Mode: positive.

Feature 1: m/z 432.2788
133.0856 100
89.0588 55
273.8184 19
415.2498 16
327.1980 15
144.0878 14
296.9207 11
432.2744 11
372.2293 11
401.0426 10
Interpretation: [M+NH4]+ of C18H38O10, probably Nonaethylene glycol, OCCOCCOCCOCCOCCOCCOCCOCCOCCO. This scan alone may not settle the call. Eluted at 2.0 min.
Peak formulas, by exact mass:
- 89.0588 = C4H9O2+
- 133.0856 = C6H13O3+
Structure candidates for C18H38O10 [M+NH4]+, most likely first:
- 0.71 Nonaethylene glycol, OCCOCCOCCOCCOCCOCCOCCOCCOCCO
- 0.29 none of these

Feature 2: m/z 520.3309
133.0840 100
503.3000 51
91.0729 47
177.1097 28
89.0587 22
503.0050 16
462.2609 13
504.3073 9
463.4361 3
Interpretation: Ion formula C22H50NO12+; adduct and structure open. This scan alone may not settle the call. Much of the strong signal is not assigned to this ion. Eluted at 2.0 min.

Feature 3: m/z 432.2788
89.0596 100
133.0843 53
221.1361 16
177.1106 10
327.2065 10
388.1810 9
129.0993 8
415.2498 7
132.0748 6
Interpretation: [M+NH4]+ of C18H38O10, probably Nonaethylene glycol, OCCOCCOCCOCCOCCOCCOCCOCCOCCO. This scan alone may not settle the call. Eluted at 2.1 min.
Peak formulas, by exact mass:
- 89.0596 = C4H9O2+
Structure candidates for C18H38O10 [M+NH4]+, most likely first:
- 0.72 Nonaethylene glycol, OCCOCCOCCOCCOCCOCCOCCOCCOCCO
- 0.28 none of these

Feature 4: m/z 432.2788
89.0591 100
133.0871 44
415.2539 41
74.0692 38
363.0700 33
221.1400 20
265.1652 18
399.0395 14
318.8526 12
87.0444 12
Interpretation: [M+NH4]+ of C18H38O10, probably Nonaethylene glycol, OCCOCCOCCOCCOCCOCCOCCOCCOCCO. Class: Organooxygen compounds. This scan alone may not settle the call. Eluted at 2.2 min.
Peak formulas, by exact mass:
- 87.0444 = C4H7O2+
- 89.0591 = C4H9O2+
- 221.1400 = C13H19NO2+•
- 415.2539 = C18H39O10+ loss of NH3
Structure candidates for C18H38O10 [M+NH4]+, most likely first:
- 0.72 Nonaethylene glycol, OCCOCCOCCOCCOCCOCCOCCOCCOCCO
- 0.28 none of these

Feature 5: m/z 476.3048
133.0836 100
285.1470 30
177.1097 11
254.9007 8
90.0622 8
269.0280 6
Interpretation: Best ion formula, uncertain: C20H46NO11+. Much of the strong signal is not assigned to this ion. Eluted at 2.1 min.

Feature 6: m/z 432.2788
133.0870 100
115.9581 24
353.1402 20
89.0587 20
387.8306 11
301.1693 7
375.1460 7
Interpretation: Best ion formula, uncertain: C18H42NO10+. Eluted at 2.1 min.

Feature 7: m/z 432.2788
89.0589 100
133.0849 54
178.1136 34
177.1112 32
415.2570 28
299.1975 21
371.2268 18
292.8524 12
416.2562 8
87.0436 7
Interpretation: [M+NH4]+ of C18H38O10, probably Nonaethylene glycol, OCCOCCOCCOCCOCCOCCOCCOCCOCCO. Class: Organooxygen compounds. Eluted at 1.8 min.
Peak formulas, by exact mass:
- 87.0436 = C4H7O2+
- 89.0589 = C4H9O2+
- 133.0849 = C6H13O3+
- 177.1112 = C8H17O4+
- 371.2268 = C16H35O9+ loss of C2H7NO
Structure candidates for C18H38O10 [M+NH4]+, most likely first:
- 0.84 Nonaethylene glycol, OCCOCCOCCOCCOCCOCCOCCOCCOCCO
- 0.16 none of these

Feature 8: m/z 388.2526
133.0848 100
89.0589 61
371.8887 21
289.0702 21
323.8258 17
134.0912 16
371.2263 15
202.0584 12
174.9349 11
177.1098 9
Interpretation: [M+NH4]+ of C16H34O9, probably Octaethylene glycol, OCCOCCOCCOCCOCCOCCOCCOCCO. This scan alone may not settle the call. Eluted at 2.2 min.
Peak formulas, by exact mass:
- 89.0589 = C4H9O2+
- 133.0848 = C6H13O3+
- 371.2263 = C16H35O9+ loss of NH3
Structure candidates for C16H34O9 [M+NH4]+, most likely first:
- 0.85 Octaethylene glycol, OCCOCCOCCOCCOCCOCCOCCOCCO
- 0.15 none of these

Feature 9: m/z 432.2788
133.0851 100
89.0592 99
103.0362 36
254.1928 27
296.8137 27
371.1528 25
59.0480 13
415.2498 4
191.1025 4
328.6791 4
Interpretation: [M+NH4]+ of C18H38O10, probably Nonaethylene glycol, OCCOCCOCCOCCOCCOCCOCCOCCOCCO. Class: Organooxygen compounds. This scan alone may not settle the call. Eluted at 2.2 min.
Peak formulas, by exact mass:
- 89.0592 = C4H9O2+
- 133.0851 = C6H13O3+
Structure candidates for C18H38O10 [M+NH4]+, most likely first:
- 0.72 Nonaethylene glycol, OCCOCCOCCOCCOCCOCCOCCOCCOCCO
- 0.28 none of these

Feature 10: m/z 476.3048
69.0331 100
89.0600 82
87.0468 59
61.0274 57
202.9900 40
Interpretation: [M+NH4]+ of C20H42O11; best candidate, uncertain: decaethylene glycol, OCCOCCOCCOCCOCCOCCOCCOCCOCCOCCO. Eluted at 2.0 min.
Peak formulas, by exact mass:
- 61.0274 = C2H5O2+
- 69.0331 = C4H5O+
- 89.0600 = C4H9O2+
Structure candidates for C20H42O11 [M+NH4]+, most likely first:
- 0.65 decaethylene glycol, OCCOCCOCCOCCOCCOCCOCCOCCOCCOCCO
- 0.35 none of these

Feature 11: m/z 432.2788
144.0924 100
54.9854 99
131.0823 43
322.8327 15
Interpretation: Ion formula C18H42NO10+; adduct and structure open. This scan alone may not settle the call. Much of the strong signal is not assigned to this ion. Eluted at 2.0 min.

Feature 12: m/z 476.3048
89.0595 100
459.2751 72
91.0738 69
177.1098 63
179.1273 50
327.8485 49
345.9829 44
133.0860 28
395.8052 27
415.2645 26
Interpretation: [M+NH4]+ of C20H42O11, probably decaethylene glycol, OCCOCCOCCOCCOCCOCCOCCOCCOCCOCCO. Much of the strong signal is not assigned to this ion. Eluted at 1.9 min.

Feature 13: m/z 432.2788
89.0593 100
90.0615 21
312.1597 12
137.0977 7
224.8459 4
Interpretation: Best ion formula, uncertain: C18H42NO10+. This scan alone may not settle the call. Eluted at 2.2 min.
Peak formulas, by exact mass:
- 89.0593 = C4H9O2+

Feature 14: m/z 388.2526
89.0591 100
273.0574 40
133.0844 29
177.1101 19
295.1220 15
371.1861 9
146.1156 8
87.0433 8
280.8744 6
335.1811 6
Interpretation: Best ion formula, uncertain: C16H38NO9+. This scan alone may not settle the call. Much of the strong signal is not assigned to this ion. Eluted at 2.0 min.

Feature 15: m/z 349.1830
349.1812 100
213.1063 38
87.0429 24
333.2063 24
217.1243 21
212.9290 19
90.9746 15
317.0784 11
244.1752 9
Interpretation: Best ion formula, uncertain: C18H23F2N4O+. Eluted at 1.9 min.
Peak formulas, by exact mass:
- 213.1063 = C15H14F+ loss of C3H9FN4O
- 217.1243 = C9H15F2N4+ loss of C9H8O
- 349.1812 = C18H23F2N4O+ precursor

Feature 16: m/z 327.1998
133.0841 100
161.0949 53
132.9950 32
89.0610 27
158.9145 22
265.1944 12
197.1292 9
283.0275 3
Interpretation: Best ion formula, uncertain: C14H31O8+. Much of the strong signal is not assigned to this ion. Eluted at 2.1 min.

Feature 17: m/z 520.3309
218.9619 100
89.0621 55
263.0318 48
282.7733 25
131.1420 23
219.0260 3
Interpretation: Best ion formula, uncertain: C22H50NO12+. This scan alone may not settle the call. Eluted at 2.0 min.

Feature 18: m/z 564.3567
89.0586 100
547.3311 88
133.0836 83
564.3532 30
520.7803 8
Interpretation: [M+NH4]+ of C24H50O13; best candidate, uncertain: dodecaethylene glycol, OCCOCCOCCOCCOCCOCCOCCOCCOCCOCCOCCOCCO. Eluted at 2.3 min.
Peak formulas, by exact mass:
- 89.0586 = C4H9O2+
- 547.3311 = C24H51O13+ loss of NH3
- 564.3532 = C24H54NO13+ precursor
Structure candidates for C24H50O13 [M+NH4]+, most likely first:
- 0.65 dodecaethylene glycol, OCCOCCOCCOCCOCCOCCOCCOCCOCCOCCOCCOCCO
- 0.03 OCCOCCOCCOCCOCCOCCCCOCCOCCOCCOCCOCCOO
- 0.32 none of these

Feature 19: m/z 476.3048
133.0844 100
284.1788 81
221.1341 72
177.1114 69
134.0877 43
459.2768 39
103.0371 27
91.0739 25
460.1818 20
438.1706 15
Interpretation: Best ion formula, uncertain: C20H46NO11+. This scan alone may not settle the call. Much of the strong signal is not assigned to this ion. Eluted at 2.1 min.

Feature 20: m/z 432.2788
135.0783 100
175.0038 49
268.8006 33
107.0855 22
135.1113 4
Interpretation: Best ion formula, uncertain: C18H42NO10+. This scan alone may not settle the call. Much of the strong signal is not assigned to this ion. Eluted at 1.9 min.

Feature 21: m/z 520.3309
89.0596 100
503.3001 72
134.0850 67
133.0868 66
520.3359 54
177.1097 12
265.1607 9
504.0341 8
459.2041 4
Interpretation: Best ion formula, uncertain: C22H50NO12+. This scan alone may not settle the call. Eluted at 1.9 min.

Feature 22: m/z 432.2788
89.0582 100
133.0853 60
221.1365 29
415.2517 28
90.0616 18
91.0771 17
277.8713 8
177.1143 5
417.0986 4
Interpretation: Ion formula C18H42NO10+; adduct and structure open. This scan alone may not settle the call. Eluted at 1.9 min.

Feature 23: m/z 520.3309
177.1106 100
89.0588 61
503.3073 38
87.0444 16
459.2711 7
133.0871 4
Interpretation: [M+NH4]+ of C22H46O12, probably undecaethylene glycol, OCCOCCOCCOCCOCCOCCOCCOCCOCCOCCOCCO. Eluted at 2.1 min.
Peak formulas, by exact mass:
- 87.0444 = C4H7O2+
- 89.0588 = C4H9O2+
- 503.3073 = C22H47O12+ loss of NH3
Structure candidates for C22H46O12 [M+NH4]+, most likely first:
- 0.89 undecaethylene glycol, OCCOCCOCCOCCOCCOCCOCCOCCOCCOCCOCCO
- 0.11 none of these

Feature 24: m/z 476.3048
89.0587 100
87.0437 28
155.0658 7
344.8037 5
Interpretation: [M+NH4]+ of C20H42O11; best candidate, uncertain: decaethylene glycol, OCCOCCOCCOCCOCCOCCOCCOCCOCCOCCO. Eluted at 2.1 min.
Peak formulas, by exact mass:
- 87.0437 = C4H7O2+
- 89.0587 = C4H9O2+
Structure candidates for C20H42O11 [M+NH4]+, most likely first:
- 0.65 decaethylene glycol, OCCOCCOCCOCCOCCOCCOCCOCCOCCOCCO
- 0.35 none of these

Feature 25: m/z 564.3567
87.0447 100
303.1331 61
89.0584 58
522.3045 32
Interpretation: Best ion formula, uncertain: C24H54NO13+. This scan alone may not settle the call. Eluted at 2.0 min.

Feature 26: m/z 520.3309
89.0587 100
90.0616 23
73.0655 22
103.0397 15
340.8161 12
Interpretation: [M+NH4]+ of C22H46O12; best candidate, uncertain: undecaethylene glycol, OCCOCCOCCOCCOCCOCCOCCOCCOCCOCCOCCO. Class: Organooxygen compounds. Eluted at 1.9 min.
Peak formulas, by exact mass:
- 73.0655 = C4H9O+
- 89.0587 = C4H9O2+
- 103.0397 = C4H7O3+
Structure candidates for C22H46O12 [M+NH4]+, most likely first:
- 0.65 undecaethylene glycol, OCCOCCOCCOCCOCCOCCOCCOCCOCCOCCOCCO
- 0.05 CCOC(O)COCCOCCOCCOCCOCCOCCOCCOCCOCCO
- 0.30 none of these

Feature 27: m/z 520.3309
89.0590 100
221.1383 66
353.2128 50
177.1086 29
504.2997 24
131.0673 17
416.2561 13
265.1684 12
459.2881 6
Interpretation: Best ion formula, uncertain: C22H50NO12+. Eluted at 2.0 min.
Peak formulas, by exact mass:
- 89.0590 = C4H9O2+
- 221.1383 = C10H21O5+
- 265.1684 = C15H23NO3+•
- 504.2997 = C21H46NO12+ loss of CH4

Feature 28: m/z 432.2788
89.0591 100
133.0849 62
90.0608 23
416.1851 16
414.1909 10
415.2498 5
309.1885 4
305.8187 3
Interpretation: [M+NH4]+ of C18H38O10; a weak lead is Nonaethylene glycol, OCCOCCOCCOCCOCCOCCOCCOCCOCCO or something close to it. This scan alone may not settle the call. Eluted at 2.0 min.
Peak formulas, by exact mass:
- 89.0591 = C4H9O2+
- 133.0849 = C6H13O3+
Structure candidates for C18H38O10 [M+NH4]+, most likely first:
- 0.23 Nonaethylene glycol, OCCOCCOCCOCCOCCOCCOCCOCCOCCO
- 0.77 none of these

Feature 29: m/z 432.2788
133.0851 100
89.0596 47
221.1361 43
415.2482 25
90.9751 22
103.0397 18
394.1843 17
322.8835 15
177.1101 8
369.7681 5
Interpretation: [M+NH4]+ of C18H38O10, probably Nonaethylene glycol, OCCOCCOCCOCCOCCOCCOCCOCCOCCO. This scan alone may not settle the call. Eluted at 2.1 min.
Peak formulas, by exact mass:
- 89.0596 = C4H9O2+
- 103.0397 = C4H7O3+
- 133.0851 = C6H13O3+
Structure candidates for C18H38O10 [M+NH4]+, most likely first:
- 0.72 Nonaethylene glycol, OCCOCCOCCOCCOCCOCCOCCOCCOCCO
- 0.28 none of these

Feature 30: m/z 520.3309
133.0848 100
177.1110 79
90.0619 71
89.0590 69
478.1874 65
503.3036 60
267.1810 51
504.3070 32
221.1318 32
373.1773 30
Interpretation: [M+NH4]+ of C22H46O12, probably undecaethylene glycol, OCCOCCOCCOCCOCCOCCOCCOCCOCCOCCOCCO. Eluted at 2.0 min.
Peak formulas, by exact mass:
- 89.0590 = C4H9O2+
- 133.0848 = C6H13O3+
- 177.1110 = C8H17O4+
- 221.1318 = C17H17+
- 267.1810 = C12H27O6+
- 503.3036 = C22H47O12+ loss of NH3
Structure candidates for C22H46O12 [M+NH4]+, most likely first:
- 0.87 undecaethylene glycol, OCCOCCOCCOCCOCCOCCOCCOCCOCCOCCOCCO
- 0.13 none of these

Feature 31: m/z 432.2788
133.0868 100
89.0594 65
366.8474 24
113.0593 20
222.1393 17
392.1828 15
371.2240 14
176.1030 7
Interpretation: [M+NH4]+ of C18H38O10, probably Nonaethylene glycol, OCCOCCOCCOCCOCCOCCOCCOCCOCCO. This scan alone may not settle the call. Eluted at 2.2 min.
Peak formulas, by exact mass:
- 89.0594 = C4H9O2+
- 113.0593 = C6H9O2+
- 133.0868 = C6H13O3+
- 222.1393 = C17H18+•
Structure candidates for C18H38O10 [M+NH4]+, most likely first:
- 0.71 Nonaethylene glycol, OCCOCCOCCOCCOCCOCCOCCOCCOCCO
- 0.29 none of these

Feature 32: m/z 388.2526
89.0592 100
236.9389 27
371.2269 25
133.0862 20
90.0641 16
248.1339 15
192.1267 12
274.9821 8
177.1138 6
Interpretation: [M+NH4]+ of C16H34O9; a weak lead is Octaethylene glycol, OCCOCCOCCOCCOCCOCCOCCOCCO or something close to it. Eluted at 2.2 min.
Peak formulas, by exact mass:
- 89.0592 = C4H9O2+
- 133.0862 = C6H13O3+
- 371.2269 = C16H35O9+ loss of NH3
Structure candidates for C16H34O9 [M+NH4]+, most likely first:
- 0.35 Octaethylene glycol, OCCOCCOCCOCCOCCOCCOCCOCCO
- 0.65 none of these

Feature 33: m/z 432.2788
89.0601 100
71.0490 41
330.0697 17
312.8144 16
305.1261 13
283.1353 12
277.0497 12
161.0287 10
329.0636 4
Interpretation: [M+NH4]+ of C18H38O10; best candidate, uncertain: Nonaethylene glycol, OCCOCCOCCOCCOCCOCCOCCOCCOCCO. This scan alone may not settle the call. Eluted at 1.8 min.
Peak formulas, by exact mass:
- 71.0490 = C4H7O+
- 89.0601 = C4H9O2+
Structure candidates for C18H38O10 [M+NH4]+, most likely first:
- 0.70 Nonaethylene glycol, OCCOCCOCCOCCOCCOCCOCCOCCOCCO
- 0.30 none of these

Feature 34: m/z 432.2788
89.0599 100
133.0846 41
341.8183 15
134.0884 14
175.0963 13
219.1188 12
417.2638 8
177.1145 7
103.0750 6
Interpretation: [M+NH4]+ of C18H38O10, probably Nonaethylene glycol, OCCOCCOCCOCCOCCOCCOCCOCCOCCO. This scan alone may not settle the call. Eluted at 1.9 min.
Peak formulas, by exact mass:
- 89.0599 = C4H9O2+
- 103.0750 = C5H11O2+
- 175.0963 = C8H15O4+
Structure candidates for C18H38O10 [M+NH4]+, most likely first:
- 0.70 Nonaethylene glycol, OCCOCCOCCOCCOCCOCCOCCOCCOCCO
- 0.30 none of these

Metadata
Organism: Tolypocladium inflatum
Mass spectrometer: 6545 Q-TOF LC/MS
Study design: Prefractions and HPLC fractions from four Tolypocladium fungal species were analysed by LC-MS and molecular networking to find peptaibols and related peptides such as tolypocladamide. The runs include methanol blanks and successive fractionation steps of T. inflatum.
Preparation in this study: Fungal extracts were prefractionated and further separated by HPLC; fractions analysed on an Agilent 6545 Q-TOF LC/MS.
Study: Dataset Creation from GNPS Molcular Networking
